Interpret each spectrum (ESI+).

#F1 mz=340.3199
strong (>30%): 323.293 [C21H39O2+ (loss of NH3)]
medium (5-30%): 340.322 [precursor] 305.289 113.062 123.117 [C9H15+] 197.159
weak (<5%): 151.148 287.269 102.131 71.089
What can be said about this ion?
Composition C21H42NO2+; not identified further. A better scan would help confirm this. Estimated probability 0.95. RT 203 s.

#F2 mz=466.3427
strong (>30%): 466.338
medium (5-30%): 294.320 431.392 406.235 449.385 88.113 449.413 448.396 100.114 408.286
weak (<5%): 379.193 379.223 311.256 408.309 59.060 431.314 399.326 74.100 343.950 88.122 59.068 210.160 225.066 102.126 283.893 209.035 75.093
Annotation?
By mass alone: 88.113 C5H14N+, 59.060 C2H7N2+. RT 205 s.

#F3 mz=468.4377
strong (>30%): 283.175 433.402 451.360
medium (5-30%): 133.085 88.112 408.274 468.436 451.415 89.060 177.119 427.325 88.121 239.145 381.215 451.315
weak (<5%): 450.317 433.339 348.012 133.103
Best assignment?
Losses from the precursor: NH3 to 451.415, H2O + NH3 to 433.402. By mass alone: 89.060 C4H9O2+, 88.112 C5H14N+. RT 205 s.

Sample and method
Sample origin: Mus musculus
Enos background: +/+
Genotype: db/db
Health: diabetic
Material: kidney
Project: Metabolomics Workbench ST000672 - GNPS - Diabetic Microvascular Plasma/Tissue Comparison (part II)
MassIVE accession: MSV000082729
